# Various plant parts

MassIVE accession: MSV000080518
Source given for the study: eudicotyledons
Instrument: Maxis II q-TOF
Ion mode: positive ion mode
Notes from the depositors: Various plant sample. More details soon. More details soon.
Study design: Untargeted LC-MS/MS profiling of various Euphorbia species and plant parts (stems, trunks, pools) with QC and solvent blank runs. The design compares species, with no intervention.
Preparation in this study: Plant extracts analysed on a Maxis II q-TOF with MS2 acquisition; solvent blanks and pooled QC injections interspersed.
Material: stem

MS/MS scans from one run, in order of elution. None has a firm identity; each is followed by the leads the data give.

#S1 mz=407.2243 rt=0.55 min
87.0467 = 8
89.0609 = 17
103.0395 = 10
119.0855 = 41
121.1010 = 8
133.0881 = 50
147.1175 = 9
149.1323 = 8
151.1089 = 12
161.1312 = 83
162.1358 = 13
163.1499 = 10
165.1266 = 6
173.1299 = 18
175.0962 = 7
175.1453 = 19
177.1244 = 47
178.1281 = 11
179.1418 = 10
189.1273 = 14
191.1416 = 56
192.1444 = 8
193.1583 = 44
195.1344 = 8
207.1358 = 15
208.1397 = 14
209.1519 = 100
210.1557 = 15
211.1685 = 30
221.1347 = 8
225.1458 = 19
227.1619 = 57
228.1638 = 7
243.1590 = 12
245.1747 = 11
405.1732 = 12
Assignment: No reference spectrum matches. Formula: undetermined. Mass differences fit C6H12O6 to 227.1619. Low-mass fragments fit 89.0609 C4H9O2+. Often a marker: 89.0609 (polyethylene glycol unit); isomers are possible.

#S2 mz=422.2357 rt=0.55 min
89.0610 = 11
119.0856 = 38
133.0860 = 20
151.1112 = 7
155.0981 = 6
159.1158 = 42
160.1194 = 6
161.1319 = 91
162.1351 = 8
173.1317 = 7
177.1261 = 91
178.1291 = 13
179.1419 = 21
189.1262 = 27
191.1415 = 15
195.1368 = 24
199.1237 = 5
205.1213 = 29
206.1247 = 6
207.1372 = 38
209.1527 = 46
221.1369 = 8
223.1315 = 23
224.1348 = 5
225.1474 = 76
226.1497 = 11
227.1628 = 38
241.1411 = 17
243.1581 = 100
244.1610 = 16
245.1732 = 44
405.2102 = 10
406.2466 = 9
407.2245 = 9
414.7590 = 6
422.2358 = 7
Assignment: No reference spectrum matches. Tentative formulas, best first: C19H36NO9+ 0.41. Mass differences fit NH3 to 405.2102. Low-mass fragments fit 89.0610 C4H9O2+.

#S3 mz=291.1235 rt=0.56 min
95.0869 = 7 [C7H11+ (C6H12O5S lost)]
107.0851 = 3
109.0645 = 3
109.1011 = 21 [C8H13+ (C5H10O5S lost)]
111.0805 = 18 [C7H11O+ (C6H12O4S lost)]
119.0853 = 7 [C9H11+ (C4H12O5S lost)]
121.1015 = 6 [C9H13+ (C4H10O5S lost)]
123.0802 = 15 [C8H11O+ (C5H12O4S lost)]
123.1162 = 4 [C9H15+ (C4H8O5S lost)]
133.1001 = 8 [C10H13+ (C3H10O5S lost)]
135.1157 = 15 [C10H15+ (C3H8O5S lost)]
137.0958 = 49 [C9H13O+ (C4H10O4S lost)]
137.1295 = 3
138.1025 = 13
139.1096 = 2
147.1149 = 3
149.1324 = 7 [C11H17+ (C2H6O5S lost)]
151.1104 = 4
151.1482 = 7 [C11H19+ (C2H4O5S lost)]
165.1266 = 14 [C11H17O+ (C2H6O4S lost)]
165.1628 = 3
175.1469 = 28
176.1506 = 4
193.1578 = 100 [C13H21O+ (H2O4S lost)]
194.1607 = 14
291.1243 = 33 [C13H23O5S+ (precursor)]
Assignment: C13H23O5S+; most likely C13H22O5S as [M+H]+. No structure assigned.
Possible structures for C13H22O5S [M+H]+ (probability): CC1=CC(=O)CC(C)(C)C1CCC(C)OS(=O)(=O)O (in silico) (15%); other (85%)

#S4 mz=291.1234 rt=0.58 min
95.0873 = 6
107.0859 = 2
109.0639 = 3
109.1011 = 19 [C8H13+ (C5H10O5S lost)]
111.0801 = 14 [C7H11O+ (C6H12O4S lost)]
119.0864 = 5 [C9H11+ (C4H12O5S lost)]
121.1010 = 4 [C9H13+ (C4H10O5S lost)]
123.0801 = 15 [C8H11O+ (C5H12O4S lost)]
123.1165 = 3
133.0992 = 5 [C10H13+ (C3H10O5S lost)]
135.1166 = 14 [C10H15+ (C3H8O5S lost)]
137.0953 = 50 [C9H13O+ (C4H10O4S lost)]
137.1288 = 4
138.1020 = 14
139.1100 = 3
147.1154 = 3
149.1316 = 7 [C11H17+ (C2H6O5S lost)]
151.1114 = 2
151.1462 = 8 [C11H19+ (C2H4O5S lost)]
165.1261 = 16 [C11H17O+ (C2H6O4S lost)]
165.1634 = 3
175.1465 = 25
176.1495 = 3
193.1578 = 100 [C13H21O+ (H2O4S lost)]
194.1604 = 13
291.1248 = 36 [C13H23O5S+ (precursor)]
Assignment: C13H23O5S+; most likely C13H22O5S as [M+H]+. No structure assigned.
Possible structures for C13H22O5S [M+H]+ (probability): CC1=CC(=O)CC(C)(C)C1CCC(C)OS(=O)(=O)O (in silico) (15%); other (85%)

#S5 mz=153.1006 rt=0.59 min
72.0831 = 34
111.0815 = 2
126.0910 = 100 [C7H12NO+ (HCN lost)]
127.0942 = 8
153.0999 = 12
Assignment: Ion formula probably C8H13N2O+. May be an in-source fragment.

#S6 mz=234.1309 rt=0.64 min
89.0617 = 2
111.0437 = 5 [C6H7O2+ (C4H13NO3 lost)]
129.0541 = 3
155.0698 = 12 [C8H11O3+ (C2H9NO2 lost)]
173.0796 = 35 [C8H13O4+ (C2H7NO lost)]
174.0829 = 3
199.0964 = 5 [C10H15O4+ (H2O + NH3 lost)]
217.1064 = 100 [C10H17O5+ (NH3 lost)]
218.1096 = 8
Assignment: Likely Lactone G (AA-DEG), O=C1CCCCC(=O)OCCOCCO1 (C10H16O5, [M+NH4]+).
Possible structures for C10H16O5 [M+NH4]+ (probability): Lactone G (AA-DEG), O=C1CCCCC(=O)OCCOCCO1 (85%); other (15%)

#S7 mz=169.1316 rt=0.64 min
72.0834 = 27
109.0646 = 5 [C7H9O+ (C2H8N2 lost)]
126.0913 = 100 [C7H12NO+ (C2H5N lost)]
141.0541 = 3
142.1221 = 59 [C8H16NO+ (HCN lost)]
143.1251 = 7
151.0749 = 5
153.1015 = 41 [C8H13N2O+ (CH4 lost)]
169.1320 = 31 [C9H17N2O+ (precursor)]
Assignment: C9H17N2O+; most likely C9H16N2O as [M+H]+. No structure assigned.

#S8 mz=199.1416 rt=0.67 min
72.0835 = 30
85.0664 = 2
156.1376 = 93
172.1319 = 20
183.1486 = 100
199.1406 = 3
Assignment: Ion formula probably C10H19N2O2+. This scan alone may not settle the call.
